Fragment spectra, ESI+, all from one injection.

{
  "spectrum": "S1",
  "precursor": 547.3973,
  "peaks": [[99.0817, 4, "C6H11O+"], [121.1006, 2], [135.1184, 3, "C10H15+"], [165.1625, 1], [243.1606, 12, "C13H23O4+"], [244.1600, 2], [247.2454, 1], [265.1404, 6], [265.2520, 3, "C16H34NaO+"], [266.1414, 2], [271.1915, 1, "C15H27O4+"], [297.2156, 1], [298.3107, 3], [365.1046, 1], [409.3303, 9, "C23H46NaO4+"], [410.3345, 3], [431.3134, 3, "C25H44NaO4+"], [432.3053, 1], [437.3639, 14], [438.3655, 7], [439.3673, 1], [459.3444, 7, "C27H48NaO4+ loss of C4H8O2"], [460.3523, 2], [494.0056, 1], [545.3707, 1], [547.3967, 100, "precursor"]]
}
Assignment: Best ion formula, uncertain: C31H56NaO6+. Eluted at 654 s.

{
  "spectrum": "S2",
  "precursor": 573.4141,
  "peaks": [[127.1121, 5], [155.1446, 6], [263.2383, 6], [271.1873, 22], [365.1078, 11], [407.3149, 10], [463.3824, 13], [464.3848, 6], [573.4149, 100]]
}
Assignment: Composition C33H58NaO6+; not identified further. This scan alone may not settle the call. Eluted at 659 s.

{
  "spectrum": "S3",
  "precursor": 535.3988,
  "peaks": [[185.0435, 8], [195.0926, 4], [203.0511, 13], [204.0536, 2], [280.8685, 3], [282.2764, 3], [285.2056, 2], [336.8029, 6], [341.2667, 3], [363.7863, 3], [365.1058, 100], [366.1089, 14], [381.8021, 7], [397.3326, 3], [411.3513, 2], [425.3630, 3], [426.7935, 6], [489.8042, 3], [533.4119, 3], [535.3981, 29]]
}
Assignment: Composition C30H56NaO6+; not identified further. This scan alone may not settle the call. Much of the strong signal is not assigned to this ion. Eluted at 661 s.

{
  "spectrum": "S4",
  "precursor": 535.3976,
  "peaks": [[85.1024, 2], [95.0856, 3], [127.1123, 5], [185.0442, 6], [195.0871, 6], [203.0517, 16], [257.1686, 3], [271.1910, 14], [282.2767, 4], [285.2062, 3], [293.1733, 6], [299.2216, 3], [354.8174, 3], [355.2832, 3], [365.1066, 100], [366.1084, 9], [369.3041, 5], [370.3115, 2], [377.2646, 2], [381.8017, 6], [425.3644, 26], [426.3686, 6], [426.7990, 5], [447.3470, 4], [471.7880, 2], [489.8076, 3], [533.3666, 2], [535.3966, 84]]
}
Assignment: Composition C30H56NaO6+; not identified further. Eluted at 664 s.

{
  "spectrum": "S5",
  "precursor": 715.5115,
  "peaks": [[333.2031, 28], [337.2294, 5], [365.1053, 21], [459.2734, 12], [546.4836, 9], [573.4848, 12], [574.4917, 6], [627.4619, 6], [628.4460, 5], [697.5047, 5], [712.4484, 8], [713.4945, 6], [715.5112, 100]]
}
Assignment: Mass differences fit H2O to 697.5047, C2H8NO4P to 574.4917. Eluted at 665 s.

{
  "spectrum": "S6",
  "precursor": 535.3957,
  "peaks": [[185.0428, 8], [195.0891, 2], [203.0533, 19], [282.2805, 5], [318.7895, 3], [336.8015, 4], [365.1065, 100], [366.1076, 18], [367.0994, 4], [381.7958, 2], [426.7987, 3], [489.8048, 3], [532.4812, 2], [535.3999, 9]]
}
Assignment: Best ion formula, uncertain: C30H56NaO6+. This scan alone may not settle the call. Much of the strong signal is not assigned to this ion. Eluted at 667 s.

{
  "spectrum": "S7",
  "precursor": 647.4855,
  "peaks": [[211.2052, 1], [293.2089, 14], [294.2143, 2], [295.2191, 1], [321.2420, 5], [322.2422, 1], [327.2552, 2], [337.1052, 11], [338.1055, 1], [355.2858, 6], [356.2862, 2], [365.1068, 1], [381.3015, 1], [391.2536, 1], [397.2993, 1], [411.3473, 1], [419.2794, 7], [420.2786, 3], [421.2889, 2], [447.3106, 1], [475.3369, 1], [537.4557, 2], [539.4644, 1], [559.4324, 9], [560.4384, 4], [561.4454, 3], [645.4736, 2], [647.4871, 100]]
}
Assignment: Best ion formula, uncertain: C37H68NaO7+. Eluted at 670 s.

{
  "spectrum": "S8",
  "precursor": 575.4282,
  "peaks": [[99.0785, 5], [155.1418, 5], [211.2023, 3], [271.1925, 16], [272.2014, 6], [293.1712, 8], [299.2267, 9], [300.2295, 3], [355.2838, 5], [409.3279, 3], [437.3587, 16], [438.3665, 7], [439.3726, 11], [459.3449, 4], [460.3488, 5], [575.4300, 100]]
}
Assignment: Composition C33H60NaO6+; not identified further. This scan alone may not settle the call. Eluted at 677 s.

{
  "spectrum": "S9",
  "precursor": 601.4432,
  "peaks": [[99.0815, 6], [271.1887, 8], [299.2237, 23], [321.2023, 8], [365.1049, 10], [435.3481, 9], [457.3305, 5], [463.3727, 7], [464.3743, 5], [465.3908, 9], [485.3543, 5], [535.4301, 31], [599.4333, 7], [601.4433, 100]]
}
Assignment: Best ion formula, uncertain: C35H62NaO6+. This scan alone may not settle the call. Eluted at 680 s.

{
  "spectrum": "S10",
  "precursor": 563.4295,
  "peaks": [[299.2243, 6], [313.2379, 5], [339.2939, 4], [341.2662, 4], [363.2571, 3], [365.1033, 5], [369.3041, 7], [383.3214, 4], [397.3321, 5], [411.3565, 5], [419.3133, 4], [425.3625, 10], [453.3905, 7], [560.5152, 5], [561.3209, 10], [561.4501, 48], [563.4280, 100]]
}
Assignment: Composition C32H60NaO6+; not identified further. This scan alone may not settle the call. Eluted at 688 s.

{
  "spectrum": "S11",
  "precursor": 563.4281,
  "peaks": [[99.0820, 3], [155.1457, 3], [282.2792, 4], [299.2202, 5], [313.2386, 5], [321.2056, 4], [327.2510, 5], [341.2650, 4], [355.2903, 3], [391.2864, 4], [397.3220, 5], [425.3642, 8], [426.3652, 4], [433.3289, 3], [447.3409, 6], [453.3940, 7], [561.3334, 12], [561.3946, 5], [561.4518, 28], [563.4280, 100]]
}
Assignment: Composition C32H60NaO6+; not identified further. This scan alone may not settle the call. Eluted at 688 s.

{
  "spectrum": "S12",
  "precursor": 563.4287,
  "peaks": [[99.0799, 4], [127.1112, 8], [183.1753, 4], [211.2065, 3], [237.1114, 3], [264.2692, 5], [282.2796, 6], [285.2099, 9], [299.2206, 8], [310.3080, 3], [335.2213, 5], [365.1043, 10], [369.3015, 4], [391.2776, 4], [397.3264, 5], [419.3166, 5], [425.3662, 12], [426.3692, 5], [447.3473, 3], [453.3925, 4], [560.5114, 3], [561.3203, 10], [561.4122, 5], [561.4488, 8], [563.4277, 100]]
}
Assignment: Composition C32H60NaO6+; not identified further. This scan alone may not settle the call. Eluted at 690 s.

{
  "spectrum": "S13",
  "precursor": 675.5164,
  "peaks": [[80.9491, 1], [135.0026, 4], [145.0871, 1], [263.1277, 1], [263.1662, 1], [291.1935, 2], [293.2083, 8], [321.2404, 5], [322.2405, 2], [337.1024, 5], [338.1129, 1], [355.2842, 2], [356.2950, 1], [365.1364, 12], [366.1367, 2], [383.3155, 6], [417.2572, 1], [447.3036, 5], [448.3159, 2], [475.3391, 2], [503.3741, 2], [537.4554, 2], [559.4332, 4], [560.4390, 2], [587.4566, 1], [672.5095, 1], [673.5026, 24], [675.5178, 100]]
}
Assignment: Best ion formula, uncertain: C39H72NaO7+. This scan alone may not settle the call. Eluted at 694 s.

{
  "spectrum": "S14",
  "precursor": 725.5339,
  "peaks": [[135.0082, 3], [317.2105, 16, "C18H30NaO3+"], [318.2119, 4], [319.2239, 8], [365.1085, 7], [409.3309, 11, "C23H46NaO4+"], [443.2776, 12, "C25H40NaO5+"], [445.2936, 5, "C25H42NaO5+"], [563.4288, 15, "C32H60NaO6+"], [587.4645, 3, "C35H64NaO5+"], [589.4446, 10, "C34H62NaO6+"], [637.4802, 7, "C39H66NaO5+ loss of C4H8O2"], [638.4843, 4], [639.4893, 4], [667.4387, 3], [685.4227, 3], [723.4965, 4], [725.5317, 100, "precursor"]]
}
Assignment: Best ion formula, uncertain: C43H74NaO7+. Eluted at 694 s.

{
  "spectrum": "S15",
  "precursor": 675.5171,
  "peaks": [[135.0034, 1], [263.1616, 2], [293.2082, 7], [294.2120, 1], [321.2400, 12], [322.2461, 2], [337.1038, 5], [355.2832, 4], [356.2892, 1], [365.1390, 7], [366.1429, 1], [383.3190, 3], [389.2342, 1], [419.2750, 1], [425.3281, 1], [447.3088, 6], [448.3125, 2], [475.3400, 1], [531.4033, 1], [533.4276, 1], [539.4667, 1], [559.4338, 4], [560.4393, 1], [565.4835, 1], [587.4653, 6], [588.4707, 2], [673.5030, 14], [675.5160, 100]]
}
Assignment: Best ion formula, uncertain: C39H72NaO7+. This scan alone may not settle the call. Eluted at 695 s.

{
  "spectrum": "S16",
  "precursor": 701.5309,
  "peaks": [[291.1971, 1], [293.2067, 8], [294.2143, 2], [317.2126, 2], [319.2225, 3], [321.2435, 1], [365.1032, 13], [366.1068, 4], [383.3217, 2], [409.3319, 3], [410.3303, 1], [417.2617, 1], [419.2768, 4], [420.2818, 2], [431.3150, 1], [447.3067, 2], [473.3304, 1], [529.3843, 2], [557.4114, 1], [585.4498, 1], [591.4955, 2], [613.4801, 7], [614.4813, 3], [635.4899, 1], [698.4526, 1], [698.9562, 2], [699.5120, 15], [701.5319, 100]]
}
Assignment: Best ion formula, uncertain: C41H74NaO7+. This scan alone may not settle the call. Eluted at 699 s.

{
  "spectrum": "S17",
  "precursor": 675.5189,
  "peaks": [[118.0878, 5], [237.2170, 2], [265.1774, 3, "C14H26NaO3+"], [293.2113, 11], [295.2265, 2, "C16H32NaO3+"], [311.2526, 2], [321.2432, 6, "C20H33O3+"], [322.2457, 3], [355.2885, 4], [356.2910, 2], [365.1315, 2], [381.3053, 5], [383.3160, 10], [384.3265, 2], [397.2935, 1, "C21H42NaO5+"], [405.2834, 2], [409.3264, 2], [419.2767, 6, "C23H40NaO5+"], [420.2825, 2], [421.2984, 3, "C25H41O5+"], [447.3115, 4, "C25H44NaO5+"], [549.4883, 3], [559.4299, 2], [565.4885, 3], [587.4676, 12], [588.4647, 3], [589.4803, 4, "C35H66NaO5+ loss of C4H6O2"], [675.5182, 100, "precursor"]]
}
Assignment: Best ion formula, uncertain: C39H72NaO7+. Eluted at 702 s.

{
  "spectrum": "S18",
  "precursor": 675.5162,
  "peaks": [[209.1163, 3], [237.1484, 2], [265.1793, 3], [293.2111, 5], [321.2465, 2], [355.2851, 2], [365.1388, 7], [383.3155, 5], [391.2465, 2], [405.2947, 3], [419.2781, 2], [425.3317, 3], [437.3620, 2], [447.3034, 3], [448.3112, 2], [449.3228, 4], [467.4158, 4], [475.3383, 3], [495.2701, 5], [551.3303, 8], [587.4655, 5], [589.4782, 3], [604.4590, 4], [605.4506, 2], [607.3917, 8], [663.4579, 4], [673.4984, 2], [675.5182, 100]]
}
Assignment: Best ion formula, uncertain: C39H72NaO7+. This scan alone may not settle the call. Eluted at 706 s.

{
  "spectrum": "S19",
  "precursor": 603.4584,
  "peaks": [[99.0821, 4], [127.1128, 4, "C8H15O+"], [266.2546, 2], [299.2213, 14, "C15H32NaO4+"], [300.2268, 3], [321.2060, 8, "C17H30NaO4+"], [322.2067, 2], [327.2618, 2], [355.2822, 2, "C19H40NaO4+"], [365.1086, 2], [381.3018, 3, "C23H41O4+"], [409.3323, 2], [411.3451, 2, "C23H48NaO4+"], [431.3068, 2], [437.3629, 10], [438.3730, 3], [459.3449, 6, "C27H48NaO4+"], [465.3984, 13], [466.4041, 5], [467.4008, 2], [487.3795, 8, "C29H52NaO4+"], [601.4726, 2], [603.4597, 100, "precursor"]]
}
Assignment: Best ion formula, uncertain: C35H64NaO6+. Eluted at 707 s.

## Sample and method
Source given for the study: food metagenome
Acquired on: maXis
Preparation in this study: Standard global foodomics ethanol extraction; C18 reversed-phase UHPLC; Bruker maXis Impact QTOF, positive polarity LC-MS/MS.
This injection: method: C18 RP-UHPLC, positive mode, Bruker maXis Impact; extract: ethanol extraction
Title: GFOP beverage
MassIVE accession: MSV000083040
